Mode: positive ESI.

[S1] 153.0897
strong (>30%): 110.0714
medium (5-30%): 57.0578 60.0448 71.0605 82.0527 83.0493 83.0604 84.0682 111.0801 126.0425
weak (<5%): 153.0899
Ion C9H13O2+, likely [M+H]+ of C9H12O2; structure open. Elutes at 0.0 min.

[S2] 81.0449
strong (>30%): 54.0343 [C3H4N+ (HCN lost)] 81.0449 [C4H5N2+ (precursor)]
medium (5-30%): 79.0544
weak (<5%): 55.0376
Ion C4H5N2+, likely [M+H]+ of C4H4N2; structure open. Elutes at 0.1 min.
Possible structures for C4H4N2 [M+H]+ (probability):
- Pyrazine, c1cnccn1: 14%
- Pyrimidine, c1cncnc1: 14%
- Pyridazine, c1ccnnc1: 4%
- something else: 68%

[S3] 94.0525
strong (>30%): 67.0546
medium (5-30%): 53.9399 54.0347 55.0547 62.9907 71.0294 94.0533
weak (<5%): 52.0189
Small ions: 54.0347 C3H4N+. Elutes at 0.1 min.

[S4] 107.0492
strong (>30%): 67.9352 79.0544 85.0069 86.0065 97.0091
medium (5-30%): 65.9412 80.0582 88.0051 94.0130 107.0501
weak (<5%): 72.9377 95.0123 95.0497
Ion formula C7H7O+; adduct and structure open. Some main peaks are unassigned, so the spectrum may be mixed. Elutes at 0.1 min.

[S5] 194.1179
strong (>30%): 135.0442 [C8H7O2+ (C3H9N lost)] 194.1178 [C11H16NO2+ (precursor)]
medium (5-30%): 58.0656 [C3H8N+] 107.0504 [C7H7O+ (C4H9NO lost)] 125.9647 126.9735 136.0476 149.9616 170.9140 170.9755 172.9528 172.9800 188.9247
weak (<5%): 55.9353 83.9301 119.9524 131.9527 141.9718 167.9746 190.9651
Ion C11H16NO2+, likely [M+H]+ of C11H15NO2; structure open. A better scan would help confirm this. Elutes at 0.1 min.

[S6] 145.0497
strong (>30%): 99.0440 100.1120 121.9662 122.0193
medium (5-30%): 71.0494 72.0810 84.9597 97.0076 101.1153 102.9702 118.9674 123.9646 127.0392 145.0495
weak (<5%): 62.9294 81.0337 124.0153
Ion formula C6H9O4+; adduct and structure open. Some main peaks are unassigned, so the spectrum may be mixed. Elutes at 0.1 min.

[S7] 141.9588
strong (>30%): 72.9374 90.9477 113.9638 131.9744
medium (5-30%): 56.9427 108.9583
Reads as inorganic or metal-containing ion. Elutes at 0.1 min.

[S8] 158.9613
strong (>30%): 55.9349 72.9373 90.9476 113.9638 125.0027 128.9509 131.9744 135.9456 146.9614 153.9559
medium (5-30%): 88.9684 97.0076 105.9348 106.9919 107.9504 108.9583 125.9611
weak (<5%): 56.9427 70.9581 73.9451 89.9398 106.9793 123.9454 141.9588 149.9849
Reads as inorganic or metal-containing ion. Elutes at 0.1 min.

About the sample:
Species: Mus musculus
Mass spectrometer: Q-Exactive
Preparation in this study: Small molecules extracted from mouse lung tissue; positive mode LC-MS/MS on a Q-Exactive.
Setting: On counter
Treatment: air control
Latitude and longitude as deposited: 32.84 N, 117.26 W
Genotype: LDLR knockout
Time: 8 weeks
Material: lung tissue
Method: positive mode LC-MS/MS, Q-Exactive
Medium: high-fat diet
Data set: Mouse Lung Tissue Extract
